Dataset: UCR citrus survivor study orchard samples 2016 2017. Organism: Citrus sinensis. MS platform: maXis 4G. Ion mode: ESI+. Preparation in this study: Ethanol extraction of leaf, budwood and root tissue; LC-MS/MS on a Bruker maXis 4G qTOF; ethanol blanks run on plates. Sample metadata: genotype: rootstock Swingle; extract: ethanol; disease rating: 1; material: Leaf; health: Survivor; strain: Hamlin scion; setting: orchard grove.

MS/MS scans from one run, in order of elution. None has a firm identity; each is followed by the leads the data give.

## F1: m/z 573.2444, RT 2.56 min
<109.108, 8>
<127.013, 8> C4H3N2O3+
<137.057, 6>
<146.057, 8>
<160.078, 20>
<167.070, 10> C9H11O3+
<178.056, 8>
<181.055, 9>
<189.133, 6>
<207.064, 41> C11H11O4+
<211.106, 6> C10H15N2O3+
<288.059, 9>
<296.062, 7> C9H14NO10+
<317.045, 11>
<321.993, 6>
<335.080, 6>
<349.139, 11> C17H21N2O6+
<351.111, 6>
<358.196, 6>
<366.133, 11> C21H20NO5+
<367.202, 9>
<383.096, 10> C17H19O10+
<394.996, 6>
<413.093, 7>
<440.540, 8>
<446.908, 6>
<449.207, 6> C26H29N2O5+
<477.093, 13>
<489.658, 6>
<490.153, 6>
<515.453, 7>
<549.089, 6>
<555.534, 8>
<570.139, 7>
<571.187, 7>
<573.243, 100> precursor
Annotation: Best ion formula, uncertain: C29H37N2O10+. A better scan would help confirm this. Estimated probability 0.70.

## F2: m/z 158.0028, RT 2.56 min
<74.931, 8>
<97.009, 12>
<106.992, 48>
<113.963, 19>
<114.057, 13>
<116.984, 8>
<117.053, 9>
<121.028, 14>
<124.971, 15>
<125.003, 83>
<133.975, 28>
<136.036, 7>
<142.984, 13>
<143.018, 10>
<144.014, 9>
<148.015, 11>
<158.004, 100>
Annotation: Reads as inorganic or metal-containing ion. A better scan would help confirm this. Estimated probability 0.76.

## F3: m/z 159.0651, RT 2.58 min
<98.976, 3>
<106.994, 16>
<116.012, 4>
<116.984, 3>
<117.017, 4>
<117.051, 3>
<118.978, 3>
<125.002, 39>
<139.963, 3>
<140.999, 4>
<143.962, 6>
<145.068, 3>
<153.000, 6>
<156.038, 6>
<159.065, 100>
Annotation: Best ion formula, uncertain: C7H11O4+.

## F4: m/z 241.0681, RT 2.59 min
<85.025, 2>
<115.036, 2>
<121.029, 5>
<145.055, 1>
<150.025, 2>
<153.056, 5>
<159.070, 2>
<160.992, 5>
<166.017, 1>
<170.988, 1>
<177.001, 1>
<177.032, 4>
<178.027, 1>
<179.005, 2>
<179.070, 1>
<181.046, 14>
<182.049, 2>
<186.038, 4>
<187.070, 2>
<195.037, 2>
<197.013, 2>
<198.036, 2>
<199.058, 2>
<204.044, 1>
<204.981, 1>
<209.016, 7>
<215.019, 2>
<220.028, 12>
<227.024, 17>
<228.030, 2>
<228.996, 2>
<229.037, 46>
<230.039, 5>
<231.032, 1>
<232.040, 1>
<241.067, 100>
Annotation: Composition C9H14NaO6+; not identified further.

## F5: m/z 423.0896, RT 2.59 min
<85.027, 1>
<105.068, 1>
<109.025, 1> C4H6NaO2+
<121.028, 2> C7H5O2+
<127.041, 1>
<144.067, 1>
<153.052, 1> C6H10NaO3+
<175.035, 1> C8H8NaO3+
<176.040, 1>
<182.015, 1>
<200.093, 1>
<203.026, 1>
<213.027, 1>
<215.074, 1> C6H15O8+
<227.020, 1> C9H7O7+
<227.038, 2> C6H11O9+
<237.025, 1> C7H9O9+
<242.115, 1>
<243.131, 1>
<271.044, 8>
<272.038, 1>
<331.218, 1>
<337.064, 2>
<337.091, 3>
<337.945, 1>
<338.075, 1>
<356.953, 2>
<361.100, 2>
<371.067, 2>
<372.067, 1>
<375.076, 1>
<379.102, 16> C16H20NaO9+
<380.072, 2>
<401.033, 1>
<420.999, 1>
<423.090, 100> precursor
Annotation: Best ion formula, uncertain: C17H20NaO11+. A better scan would help confirm this. Estimated probability 0.69.

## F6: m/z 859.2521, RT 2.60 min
<85.029, 9> C4H5O2+
<127.039, 9> C6H7O3+
<145.048, 9> C6H9O4+
<153.017, 13> C7H5O4+
<175.040, 11> C10H7O3+
<177.052, 11>
<195.029, 31> C9H7O5+
<219.096, 10>
<231.043, 13>
<245.049, 7> C6H13O10+
<249.045, 9> C5H13O11+
<301.071, 9> C16H13O6+
<303.085, 100> C16H15O6+
<304.094, 28>
<306.090, 7>
<315.089, 14> C10H19O11+
<327.088, 16> C18H15O6+
<341.090, 9>
<345.095, 28> C18H17O7+
<369.096, 8> C20H17O7+
<413.119, 7>
<431.145, 13>
<443.140, 8>
<445.108, 8> C29H17O5+
<449.131, 9>
<457.184, 7> C25H29O8+
<465.138, 25> C22H25O11+
<490.503, 9>
<515.123, 8> C18H27O17+
<528.730, 7>
<551.144, 34>
<552.146, 10>
<594.810, 9>
<626.111, 7>
<697.163, 14> C30H33O19+
<853.228, 7>
Annotation: Best ion formula, uncertain: C37H47O23+. Estimated probability 0.82.

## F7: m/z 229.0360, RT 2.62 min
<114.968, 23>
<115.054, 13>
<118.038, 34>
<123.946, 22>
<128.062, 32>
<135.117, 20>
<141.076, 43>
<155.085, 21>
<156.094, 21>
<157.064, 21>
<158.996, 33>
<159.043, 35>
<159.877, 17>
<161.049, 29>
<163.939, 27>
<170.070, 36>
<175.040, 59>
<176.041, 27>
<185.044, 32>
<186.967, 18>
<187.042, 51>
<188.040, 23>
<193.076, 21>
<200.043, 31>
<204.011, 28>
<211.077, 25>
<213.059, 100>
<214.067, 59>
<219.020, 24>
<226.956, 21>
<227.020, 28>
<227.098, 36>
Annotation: By mass alone: 141.076 C5H9N4O+. No confident formula. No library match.

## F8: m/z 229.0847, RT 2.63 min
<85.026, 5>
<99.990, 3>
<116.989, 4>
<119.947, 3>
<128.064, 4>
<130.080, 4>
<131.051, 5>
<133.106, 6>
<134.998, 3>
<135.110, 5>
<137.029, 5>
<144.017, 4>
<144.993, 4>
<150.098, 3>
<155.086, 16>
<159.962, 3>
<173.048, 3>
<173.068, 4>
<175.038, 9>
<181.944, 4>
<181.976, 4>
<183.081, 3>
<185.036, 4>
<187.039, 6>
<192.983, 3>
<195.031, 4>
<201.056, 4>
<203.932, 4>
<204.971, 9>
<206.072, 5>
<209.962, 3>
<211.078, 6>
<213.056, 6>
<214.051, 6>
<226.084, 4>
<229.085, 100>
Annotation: Best ion formula, uncertain: C14H13O3+.

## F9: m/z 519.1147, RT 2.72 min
<119.095, 5>
<133.054, 6>
<164.075, 5>
<182.003, 4>
<207.067, 9>
<229.050, 5> C13H9O4+
<247.934, 6>
<263.127, 4>
<271.054, 4>
<283.060, 24> C16H11O5+
<284.069, 20>
<285.082, 5>
<288.872, 5>
<295.055, 7>
<297.072, 5>
<307.064, 8> C11H15O10+
<311.057, 9> C17H11O6+
<312.692, 5>
<313.070, 52> C17H13O6+
<314.073, 7>
<337.077, 9> C12H17O11+
<343.077, 7>
<361.070, 9> C21H13O6+
<379.085, 7>
<415.112, 8>
<433.949, 5>
<457.118, 5>
<465.085, 5>
<483.092, 5> C24H19O11+
<498.500, 9>
<498.995, 6>
<500.997, 8>
<507.501, 18>
<507.994, 5>
<516.118, 5>
<519.112, 100> precursor
Annotation: Best ion formula, uncertain: C24H23O13+. Estimated probability 0.82.
Possible structures for C24H22O13 [M+H]+ (probability): O=C(O)CC(=O)OCC1OC(c2c(O)cc(O)c3c(=O)c(-c4ccc(O)cc4)coc23)C(O)C(O)C1O, p=0.07; O=C(CC(=O)OC1OC(CO)C(O)C(O)C1O)Oc1cc(O)c2c(=O)c(-c3ccc(O)cc3)coc2c1, p=0.05; not listed, p=0.88

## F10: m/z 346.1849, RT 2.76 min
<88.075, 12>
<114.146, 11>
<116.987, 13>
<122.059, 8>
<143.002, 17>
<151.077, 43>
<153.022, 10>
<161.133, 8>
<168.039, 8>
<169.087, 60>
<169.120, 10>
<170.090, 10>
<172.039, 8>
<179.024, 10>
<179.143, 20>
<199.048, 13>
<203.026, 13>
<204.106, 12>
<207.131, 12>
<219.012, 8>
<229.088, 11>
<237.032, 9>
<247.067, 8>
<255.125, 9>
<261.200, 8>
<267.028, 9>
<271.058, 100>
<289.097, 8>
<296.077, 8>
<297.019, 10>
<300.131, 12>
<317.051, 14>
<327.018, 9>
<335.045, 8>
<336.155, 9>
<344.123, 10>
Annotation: Best ion formula, uncertain: C16H28NO7+. A better scan would help confirm this.

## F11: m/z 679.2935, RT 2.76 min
<126.999, 5> C3H4NaO4+
<140.069, 4>
<167.113, 4>
<177.046, 5>
<178.059, 4>
<191.079, 4>
<207.141, 4>
<212.108, 4>
<225.136, 4>
<232.047, 4>
<232.985, 5>
<247.131, 13>
<248.133, 5>
<250.079, 4>
<265.143, 7>
<271.053, 7>
<303.081, 4>
<306.150, 4>
<337.106, 9>
<344.982, 4>
<349.145, 6>
<351.140, 100>
<352.143, 16>
<370.123, 4>
<380.157, 4>
<458.120, 4>
<461.088, 6>
<507.283, 4> C24H43O11+
<519.580, 4>
<553.150, 4>
<609.119, 4>
<635.132, 4>
<636.123, 7>
<637.602, 4>
<667.747, 4>
<677.171, 4>
Annotation: Best ion formula, uncertain: C32H48NaO14+. Estimated probability 0.80.

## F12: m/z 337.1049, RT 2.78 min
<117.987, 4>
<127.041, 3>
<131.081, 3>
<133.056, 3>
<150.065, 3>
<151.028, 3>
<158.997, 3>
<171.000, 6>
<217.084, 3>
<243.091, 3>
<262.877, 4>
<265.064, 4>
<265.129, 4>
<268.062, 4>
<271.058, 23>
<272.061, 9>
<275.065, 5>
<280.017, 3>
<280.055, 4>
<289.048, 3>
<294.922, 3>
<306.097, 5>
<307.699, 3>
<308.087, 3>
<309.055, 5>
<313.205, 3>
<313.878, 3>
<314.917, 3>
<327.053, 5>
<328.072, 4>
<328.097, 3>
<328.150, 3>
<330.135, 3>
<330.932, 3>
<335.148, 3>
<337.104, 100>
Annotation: Best ion formula, uncertain: C18H18NaO5+. This ion alone may not settle the call.

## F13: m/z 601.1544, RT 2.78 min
<129.055, 3> C6H9O3+
<135.002, 3>
<163.118, 3>
<177.051, 4> C8H10NaO3+
<181.070, 3> C6H13O6+
<237.030, 3>
<271.058, 34>
<272.070, 4>
<273.061, 4>
<286.141, 3>
<305.101, 3>
<307.094, 3>
<309.137, 4>
<317.145, 3>
<323.018, 3>
<331.105, 7>
<338.115, 4>
<345.027, 7>
<350.292, 3>
<363.037, 9> C16H11O10+
<366.046, 3>
<384.167, 4>
<408.094, 3>
<433.105, 8>
<444.074, 3>
<462.884, 3>
<519.184, 4>
<564.303, 3>
<579.119, 4>
<579.173, 6>
<586.155, 4>
<592.227, 3>
<598.158, 10>
<598.310, 3>
<598.654, 7>
<601.151, 100> precursor
Annotation: Best ion formula, uncertain: C27H30NaO14+. Estimated probability 0.58.

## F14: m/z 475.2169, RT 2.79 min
<81.032, 10>
<85.029, 14> C4H5O2+
<87.042, 14>
<95.086, 12> C7H11+
<98.034, 6>
<107.048, 7> C7H7O+
<109.032, 10>
<119.085, 10> C9H11+
<123.117, 28> C9H15+
<127.039, 26> C6H7O3+
<145.046, 24>
<146.049, 9>
<149.100, 15>
<159.029, 10> C6H7O5+
<171.118, 6> C13H15+
<173.132, 6> C13H17+
<189.019, 7>
<191.144, 10> C13H19O+
<193.158, 6> C13H21O+
<207.140, 27>
<209.154, 22> C13H21O2+
<210.074, 6>
<225.148, 14> C13H21O3+
<226.091, 6>
<227.165, 100> C13H23O3+
<228.166, 10>
<231.054, 12>
<249.062, 15> C9H13O8+
<301.065, 6>
<303.127, 7> C10H23O10+
<317.071, 8>
<339.009, 9>
<354.086, 6>
<402.128, 6>
<442.204, 7>
<473.100, 13>
Annotation: C22H35O11+; most likely C22H34O11 as [M+H]+. No structure assigned. Estimated probability 0.82.

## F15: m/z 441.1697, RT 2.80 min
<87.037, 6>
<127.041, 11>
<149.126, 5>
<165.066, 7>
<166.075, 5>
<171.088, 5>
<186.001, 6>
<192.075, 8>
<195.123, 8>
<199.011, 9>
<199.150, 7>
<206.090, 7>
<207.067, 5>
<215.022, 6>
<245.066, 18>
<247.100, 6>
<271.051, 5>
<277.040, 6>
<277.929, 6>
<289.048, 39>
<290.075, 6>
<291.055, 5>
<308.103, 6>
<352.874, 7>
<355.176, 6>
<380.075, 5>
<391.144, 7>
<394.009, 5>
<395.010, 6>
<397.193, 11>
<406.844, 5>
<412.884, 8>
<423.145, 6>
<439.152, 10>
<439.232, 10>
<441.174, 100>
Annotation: Best ion formula, uncertain: C19H30NaO10+. A better scan would help confirm this.

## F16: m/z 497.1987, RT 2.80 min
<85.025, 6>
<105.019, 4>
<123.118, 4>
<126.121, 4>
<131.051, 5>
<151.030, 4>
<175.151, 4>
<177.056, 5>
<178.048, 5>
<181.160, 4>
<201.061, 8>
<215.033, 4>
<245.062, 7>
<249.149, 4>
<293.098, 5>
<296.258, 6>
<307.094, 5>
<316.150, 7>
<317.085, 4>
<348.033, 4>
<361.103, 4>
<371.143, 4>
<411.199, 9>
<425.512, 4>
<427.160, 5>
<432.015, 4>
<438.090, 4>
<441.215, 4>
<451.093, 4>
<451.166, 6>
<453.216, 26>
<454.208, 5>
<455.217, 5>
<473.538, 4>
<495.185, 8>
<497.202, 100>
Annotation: Best ion formula, uncertain: C22H34NaO11+. A better scan would help confirm this.
